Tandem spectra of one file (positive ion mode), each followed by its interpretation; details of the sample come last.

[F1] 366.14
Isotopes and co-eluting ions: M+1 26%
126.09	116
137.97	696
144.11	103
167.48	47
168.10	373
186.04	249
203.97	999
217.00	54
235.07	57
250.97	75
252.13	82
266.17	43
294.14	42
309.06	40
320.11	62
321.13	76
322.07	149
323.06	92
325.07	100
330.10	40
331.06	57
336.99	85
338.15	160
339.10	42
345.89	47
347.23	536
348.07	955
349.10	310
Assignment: Ion formula probably C14H24NO10+. The call may need more than this one scan. It comes off at 2260 s. Energy setting: 35.

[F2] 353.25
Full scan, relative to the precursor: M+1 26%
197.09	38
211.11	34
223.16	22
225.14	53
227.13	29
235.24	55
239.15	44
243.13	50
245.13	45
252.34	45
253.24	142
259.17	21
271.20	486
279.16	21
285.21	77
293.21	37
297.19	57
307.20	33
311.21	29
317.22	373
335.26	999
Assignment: Ion formula probably C24H33O2+. The call may need more than this one scan. It comes off at 3402 s. Energy setting: 35.

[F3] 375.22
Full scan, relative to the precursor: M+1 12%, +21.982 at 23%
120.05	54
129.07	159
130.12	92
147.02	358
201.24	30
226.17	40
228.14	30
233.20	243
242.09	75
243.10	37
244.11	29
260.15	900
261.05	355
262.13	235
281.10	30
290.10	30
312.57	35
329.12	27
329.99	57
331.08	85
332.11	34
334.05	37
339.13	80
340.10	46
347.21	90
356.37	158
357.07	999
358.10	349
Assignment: Ion formula probably C16H31N4O6+. The call may need more than this one scan. It comes off at 2140 s. Energy setting: 35.

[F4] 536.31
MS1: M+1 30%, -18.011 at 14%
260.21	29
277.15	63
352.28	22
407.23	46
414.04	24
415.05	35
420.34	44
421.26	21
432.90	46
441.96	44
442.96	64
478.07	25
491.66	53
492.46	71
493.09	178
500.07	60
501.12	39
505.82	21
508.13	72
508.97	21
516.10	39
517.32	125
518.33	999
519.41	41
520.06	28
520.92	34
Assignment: Ion formula probably C26H42N5O7+. The call may need more than this one scan. It comes off at 2489 s. Energy setting: 35.

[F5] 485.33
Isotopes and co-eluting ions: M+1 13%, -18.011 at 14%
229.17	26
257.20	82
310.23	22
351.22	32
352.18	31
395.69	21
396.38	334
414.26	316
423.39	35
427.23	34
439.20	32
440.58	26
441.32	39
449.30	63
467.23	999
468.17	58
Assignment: Ion formula probably C24H45N4O6+. The call may need more than this one scan. It comes off at 3475 s. Energy setting: 35.

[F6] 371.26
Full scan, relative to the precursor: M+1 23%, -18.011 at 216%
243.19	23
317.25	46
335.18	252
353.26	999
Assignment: Ion formula probably C24H35O3+. The call may need more than this one scan. It comes off at 3405 s. Energy setting: 35.

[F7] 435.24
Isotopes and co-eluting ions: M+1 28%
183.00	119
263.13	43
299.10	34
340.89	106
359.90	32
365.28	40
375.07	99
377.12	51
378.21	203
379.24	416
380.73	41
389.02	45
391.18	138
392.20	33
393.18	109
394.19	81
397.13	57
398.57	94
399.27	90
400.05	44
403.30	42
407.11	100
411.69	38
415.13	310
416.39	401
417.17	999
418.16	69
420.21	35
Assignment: Ion formula probably C22H36NaO7+. The call may need more than this one scan. It comes off at 3422 s. Energy setting: 35.

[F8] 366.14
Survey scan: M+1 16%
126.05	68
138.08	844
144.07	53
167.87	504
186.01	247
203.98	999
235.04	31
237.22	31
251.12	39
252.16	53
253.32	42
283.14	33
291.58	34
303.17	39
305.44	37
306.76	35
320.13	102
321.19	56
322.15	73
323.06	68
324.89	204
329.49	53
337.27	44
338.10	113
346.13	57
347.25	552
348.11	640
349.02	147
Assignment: Ion formula probably C14H24NO10+. The call may need more than this one scan. It comes off at 3023 s. Energy setting: 35.

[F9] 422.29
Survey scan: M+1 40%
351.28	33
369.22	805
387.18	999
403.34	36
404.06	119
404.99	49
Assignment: Ion formula probably C24H40NO5+. The call may need more than this one scan. It comes off at 3381 s. Energy setting: 35.

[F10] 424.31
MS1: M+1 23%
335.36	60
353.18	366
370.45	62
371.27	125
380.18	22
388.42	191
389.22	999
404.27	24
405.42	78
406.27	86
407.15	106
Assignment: Ion formula probably C24H42NO5+. The call may need more than this one scan. It comes off at 3403 s. Energy setting: 35.

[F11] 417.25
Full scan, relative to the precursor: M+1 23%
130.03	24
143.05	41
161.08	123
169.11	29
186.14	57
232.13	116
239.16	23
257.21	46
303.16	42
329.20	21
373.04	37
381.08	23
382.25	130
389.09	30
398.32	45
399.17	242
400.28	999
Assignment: Ion formula probably C17H33N6O6+. The call may need more than this one scan. It comes off at 2116 s. Energy setting: 35.

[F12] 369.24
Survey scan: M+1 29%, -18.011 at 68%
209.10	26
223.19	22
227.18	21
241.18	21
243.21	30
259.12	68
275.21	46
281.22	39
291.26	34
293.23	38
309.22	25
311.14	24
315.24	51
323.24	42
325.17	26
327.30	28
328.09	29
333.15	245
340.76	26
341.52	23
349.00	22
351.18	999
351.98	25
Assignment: Ion formula probably C24H33O3+. The call may need more than this one scan. It comes off at 3379 s. Energy setting: 35.

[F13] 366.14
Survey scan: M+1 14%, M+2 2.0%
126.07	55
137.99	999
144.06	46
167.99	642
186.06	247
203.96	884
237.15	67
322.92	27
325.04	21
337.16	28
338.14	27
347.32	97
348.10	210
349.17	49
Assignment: Ion formula probably C14H24NO10+. The call may need more than this one scan. It comes off at 2332 s. Energy setting: 35.

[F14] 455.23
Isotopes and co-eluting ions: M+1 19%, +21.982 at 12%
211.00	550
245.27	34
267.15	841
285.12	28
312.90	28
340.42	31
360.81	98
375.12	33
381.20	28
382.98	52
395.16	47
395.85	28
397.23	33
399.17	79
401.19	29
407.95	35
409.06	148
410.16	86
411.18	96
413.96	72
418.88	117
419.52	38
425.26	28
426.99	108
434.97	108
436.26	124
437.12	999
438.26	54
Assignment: Ion formula probably C21H36NaO9+. The call may need more than this one scan. It comes off at 3364 s. Energy setting: 35.

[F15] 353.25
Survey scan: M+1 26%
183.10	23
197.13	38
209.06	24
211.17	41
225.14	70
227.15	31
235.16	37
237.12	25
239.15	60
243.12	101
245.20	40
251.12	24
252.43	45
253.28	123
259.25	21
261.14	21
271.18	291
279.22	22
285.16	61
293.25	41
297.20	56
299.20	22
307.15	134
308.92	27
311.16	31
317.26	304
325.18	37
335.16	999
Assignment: Ion formula probably C24H33O2+. The call may need more than this one scan. It comes off at 3470 s. Energy setting: 35.

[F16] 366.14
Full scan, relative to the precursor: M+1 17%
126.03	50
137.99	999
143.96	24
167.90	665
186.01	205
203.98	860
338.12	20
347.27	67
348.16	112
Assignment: Ion formula probably C14H24NO10+. The call may need more than this one scan. It comes off at 2457 s. Energy setting: 35.

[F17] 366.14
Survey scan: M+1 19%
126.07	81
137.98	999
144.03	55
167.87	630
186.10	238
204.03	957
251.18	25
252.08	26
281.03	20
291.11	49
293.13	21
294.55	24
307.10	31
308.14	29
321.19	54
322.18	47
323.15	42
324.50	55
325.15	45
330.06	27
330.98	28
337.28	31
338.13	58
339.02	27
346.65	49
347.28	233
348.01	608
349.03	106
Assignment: Ion formula probably C14H24NO10+. The call may need more than this one scan. It comes off at 3090 s. Energy setting: 35.

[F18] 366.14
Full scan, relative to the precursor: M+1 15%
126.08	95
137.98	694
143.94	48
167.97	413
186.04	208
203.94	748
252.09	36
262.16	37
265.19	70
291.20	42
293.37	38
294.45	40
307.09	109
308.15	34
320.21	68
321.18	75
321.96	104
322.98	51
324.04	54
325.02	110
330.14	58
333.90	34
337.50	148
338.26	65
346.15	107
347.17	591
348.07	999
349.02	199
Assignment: Ion formula probably C14H24NO10+. The call may need more than this one scan. It comes off at 3202 s. Energy setting: 35.

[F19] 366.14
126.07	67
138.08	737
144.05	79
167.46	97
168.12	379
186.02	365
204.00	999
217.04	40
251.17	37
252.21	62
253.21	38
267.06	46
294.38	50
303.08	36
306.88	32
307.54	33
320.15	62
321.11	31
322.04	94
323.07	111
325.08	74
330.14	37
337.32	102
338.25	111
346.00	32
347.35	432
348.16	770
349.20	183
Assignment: Ion formula probably C14H24NO10+. The call may need more than this one scan. It comes off at 2615 s. Energy setting: 35.

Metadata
Sample origin: Homo sapiens
Mass spectrometer: Thermo LTQ XL
Method: gel loaded with 175ug_Peptide
Material: sweat
Fraction: gel slice 2
Treatment: exercise on treadmill
Sample: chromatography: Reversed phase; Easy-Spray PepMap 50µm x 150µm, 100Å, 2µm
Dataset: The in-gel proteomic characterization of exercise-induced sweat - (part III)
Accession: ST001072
